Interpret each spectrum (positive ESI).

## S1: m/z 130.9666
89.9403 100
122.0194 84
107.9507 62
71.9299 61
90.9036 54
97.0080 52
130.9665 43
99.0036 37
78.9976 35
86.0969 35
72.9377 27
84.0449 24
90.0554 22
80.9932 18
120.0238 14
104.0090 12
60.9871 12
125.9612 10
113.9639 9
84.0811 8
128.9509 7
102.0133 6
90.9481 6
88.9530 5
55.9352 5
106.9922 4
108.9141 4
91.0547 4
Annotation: Probably not a sample metabolite as such: iron adduct ion, FeC2H5NO2+. (p = 0.97). RT = 0.2 min

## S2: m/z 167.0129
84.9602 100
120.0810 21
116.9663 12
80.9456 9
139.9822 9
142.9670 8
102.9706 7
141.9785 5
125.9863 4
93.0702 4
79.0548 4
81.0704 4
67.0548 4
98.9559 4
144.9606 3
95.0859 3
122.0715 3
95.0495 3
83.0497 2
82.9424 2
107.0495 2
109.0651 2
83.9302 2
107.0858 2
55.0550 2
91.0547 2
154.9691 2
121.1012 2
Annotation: Reads as inorganic or metal-containing ion. This scan alone may not settle the call. (p = 0.72). RT = 0.2 min

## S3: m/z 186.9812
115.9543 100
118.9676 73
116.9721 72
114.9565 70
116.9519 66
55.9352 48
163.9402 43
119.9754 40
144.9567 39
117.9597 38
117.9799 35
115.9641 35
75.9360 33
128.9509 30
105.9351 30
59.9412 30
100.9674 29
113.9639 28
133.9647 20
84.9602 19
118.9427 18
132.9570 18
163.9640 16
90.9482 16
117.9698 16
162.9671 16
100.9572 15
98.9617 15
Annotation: Reads as inorganic or metal-containing ion. (p = 0.65). RT = 0.3 min

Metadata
Species: Mus musculus
Acquired on: Q Exactive
Study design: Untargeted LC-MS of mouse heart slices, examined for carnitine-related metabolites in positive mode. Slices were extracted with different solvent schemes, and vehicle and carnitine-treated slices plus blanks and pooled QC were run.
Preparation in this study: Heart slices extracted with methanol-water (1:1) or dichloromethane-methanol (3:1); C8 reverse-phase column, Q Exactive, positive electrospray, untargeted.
Run details: method: C8 column, positive mode, Q Exactive; material: heart slices
Study: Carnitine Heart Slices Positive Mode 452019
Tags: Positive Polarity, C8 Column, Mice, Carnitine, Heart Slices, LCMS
